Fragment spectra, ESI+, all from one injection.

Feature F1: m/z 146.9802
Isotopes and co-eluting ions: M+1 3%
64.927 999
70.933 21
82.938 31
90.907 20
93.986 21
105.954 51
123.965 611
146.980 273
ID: Likely inorganic or metal-containing ion. Confidence 0.80. RT 266 s. CE 53.

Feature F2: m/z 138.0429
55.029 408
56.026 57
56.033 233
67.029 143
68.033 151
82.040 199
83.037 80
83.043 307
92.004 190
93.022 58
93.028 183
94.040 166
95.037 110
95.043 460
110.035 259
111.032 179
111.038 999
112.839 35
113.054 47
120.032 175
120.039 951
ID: By mass alone: 110.035 C4H4N3O+, 94.040 C4H4N3+, 82.040 C3H4N3+, 67.029 C3H3N2+, 55.029 C2H3N2+. The spectrum may be mixed. RT 266 s. CE 53.

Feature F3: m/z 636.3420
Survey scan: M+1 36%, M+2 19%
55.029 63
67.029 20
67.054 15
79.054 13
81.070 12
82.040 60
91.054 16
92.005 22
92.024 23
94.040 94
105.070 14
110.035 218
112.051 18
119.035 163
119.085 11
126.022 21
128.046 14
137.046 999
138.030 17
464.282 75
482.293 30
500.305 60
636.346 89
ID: By mass alone: 137.046 C5H5N4O+, 119.035 C5H3N4+, 110.035 C4H4N3O+, 94.040 C4H4N3+, 82.040 C3H4N3+, 55.029 C2H3N2+. RT 266 s. CE 53.

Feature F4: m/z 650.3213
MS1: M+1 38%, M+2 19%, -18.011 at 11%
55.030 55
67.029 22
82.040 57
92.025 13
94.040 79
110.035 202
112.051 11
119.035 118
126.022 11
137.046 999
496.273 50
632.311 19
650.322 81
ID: By mass alone: 137.046 C5H5N4O+, 119.035 C5H3N4+, 110.035 C4H4N3O+, 94.040 C4H4N3+, 82.040 C3H4N3+, 55.030 C2H3N2+. Tentative formulas, best first: C31H48N5O8S+ (100% of fragment height). RT 266 s. CE 53.

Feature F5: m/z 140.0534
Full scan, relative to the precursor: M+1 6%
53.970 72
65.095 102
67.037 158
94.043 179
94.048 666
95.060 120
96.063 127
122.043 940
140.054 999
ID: Ion formula C6H7N2O2+; adduct and structure open. The selected precursor is its M+1 isotope peak. RT 266 s. CE 53.

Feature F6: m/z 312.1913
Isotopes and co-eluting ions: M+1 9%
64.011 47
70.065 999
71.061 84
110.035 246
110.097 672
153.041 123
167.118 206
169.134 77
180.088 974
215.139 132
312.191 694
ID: Ion formula probably C15H26N3O4+. Confidence 0.50. RT 269 s. CE 53.
Candidates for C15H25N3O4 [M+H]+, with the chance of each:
- Pro-Pro-Val, CC(C)C(NC(=O)C1CCCN1C(=O)C1CCCN1)C(=O)O 21%
- not listed 79%
Annotated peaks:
- 312.191: precursor
- 215.139: C10H19N2O3+ (loss of C5H7NO)
- 169.134: C9H17N2O+ (loss of C6H9NO3)
- 167.118: C9H15N2O+ (loss of C6H11NO3)
- 110.097: C7H12N+
- 110.035: C4H4N3O+
- 71.061: C3H7N2+
- 70.065: C4H8N+

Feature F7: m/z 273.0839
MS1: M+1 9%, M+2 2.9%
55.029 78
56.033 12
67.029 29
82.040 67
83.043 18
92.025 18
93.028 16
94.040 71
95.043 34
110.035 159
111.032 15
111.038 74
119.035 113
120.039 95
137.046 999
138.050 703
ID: Ion formula probably C10H9N8O2+. Confidence 0.55. RT 269 s. CE 53.
Annotated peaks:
- 137.046: C5H5N4O+ (loss of C5H4N4O)
- 119.035: C5H3N4+ (loss of C5H6N4O2)
- 110.035: C4H4N3O+ (loss of C6H5N5O)
- 94.040: C4H4N3+ (loss of C6H5N5O2)
- 82.040: C3H4N3+ (loss of C7H5N5O2)
- 55.029: C2H3N2+

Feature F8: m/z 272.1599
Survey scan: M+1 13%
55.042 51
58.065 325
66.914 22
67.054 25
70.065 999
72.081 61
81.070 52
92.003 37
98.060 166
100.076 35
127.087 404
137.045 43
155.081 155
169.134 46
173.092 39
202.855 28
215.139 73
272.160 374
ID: [M+H]+ of C12H21N3O4; a weak lead is Gly-Pro-Val, CC(C)C(NC(=O)C1CCCN1C(=O)CN)C(=O)O or something close to it. Confidence 0.54. RT 269 s. CE 53.
Candidates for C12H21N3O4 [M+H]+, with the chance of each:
- Gly-Pro-Val, CC(C)C(NC(=O)C1CCCN1C(=O)CN)C(=O)O 54%
- not listed 46%
Annotated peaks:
- 272.160: precursor
- 215.139: C10H19N2O3+ (loss of C2H3NO)
- 169.134: C9H17N2O+ (loss of C3H5NO3)
- 155.081: C7H11N2O2+ (loss of C5H11NO2)
- 127.087: C6H11N2O+ (loss of C6H11NO3)
- 98.060: C5H8NO+ (loss of C7H14N2O3)
- 81.070: C6H9+ (loss of C6H13N3O4)
- 72.081: C4H10N+
- 70.065: C4H8N+
- 58.065: C3H8N+

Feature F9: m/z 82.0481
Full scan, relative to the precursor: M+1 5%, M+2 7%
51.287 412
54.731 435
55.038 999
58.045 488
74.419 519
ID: Ion formula C4H5N2+; adduct and structure open. The selected precursor is its M+1 isotope peak. RT 272 s. CE 53.

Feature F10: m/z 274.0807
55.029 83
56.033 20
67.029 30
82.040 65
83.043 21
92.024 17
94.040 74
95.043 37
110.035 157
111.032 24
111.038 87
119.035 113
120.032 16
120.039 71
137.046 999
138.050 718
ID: By mass alone: 137.046 C5H5N4O+, 119.035 C5H3N4+, 110.035 C4H4N3O+, 94.040 C4H4N3+, 82.040 C3H4N3+, 55.029 C2H3N2+. The spectrum may be mixed. RT 272 s. CE 53.

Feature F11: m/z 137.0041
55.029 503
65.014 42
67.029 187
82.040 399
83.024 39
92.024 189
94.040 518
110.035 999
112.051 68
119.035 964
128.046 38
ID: By mass alone: 92.024 C4H2N3+. The spectrum may be mixed. RT 272 s. CE 53.

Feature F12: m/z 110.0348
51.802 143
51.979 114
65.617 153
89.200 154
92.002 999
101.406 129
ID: Ion formula C4H4N3O+; adduct and structure open. Possibly formed in the source. Much of the strong signal is not assigned to this ion. RT 273 s. CE 53.

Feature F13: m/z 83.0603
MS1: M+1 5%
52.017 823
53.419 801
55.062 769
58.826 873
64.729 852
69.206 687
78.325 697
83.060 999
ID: Ion formula C4H7N2+; adduct and structure open. A better scan would help confirm this. Much of the strong signal is not assigned to this ion. RT 275 s. CE 53.

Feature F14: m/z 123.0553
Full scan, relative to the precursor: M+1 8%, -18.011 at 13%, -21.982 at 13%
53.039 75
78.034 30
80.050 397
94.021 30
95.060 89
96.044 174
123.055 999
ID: [M+H]+ of C6H6N2O; probably Nicotinamide, NC(=O)c1cccnc1 or a near isomer. Likely class: Pyridines and derivatives. Confidence 0.77. RT 275 s. CE 53.
Candidates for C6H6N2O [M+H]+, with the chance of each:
- Nicotinamide, NC(=O)c1cccnc1 45%
- not listed 55%
Annotated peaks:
- 123.055: precursor
- 96.044: C5H6NO+ (loss of HCN)
- 95.060: C5H7N2+ (loss of CO)
- 80.050: C5H6N+ (loss of HNCO)
- 78.034: C5H4N+ (loss of CH3NO)
- 53.039: C4H5+ (loss of C2H2N2O)

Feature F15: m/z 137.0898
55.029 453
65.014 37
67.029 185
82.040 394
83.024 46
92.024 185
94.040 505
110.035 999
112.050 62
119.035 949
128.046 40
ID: Not annotated. The spectrum may be mixed. RT 276 s. CE 53.

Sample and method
Mass spectrometer: Thermo Q Exactive Orbitrap
This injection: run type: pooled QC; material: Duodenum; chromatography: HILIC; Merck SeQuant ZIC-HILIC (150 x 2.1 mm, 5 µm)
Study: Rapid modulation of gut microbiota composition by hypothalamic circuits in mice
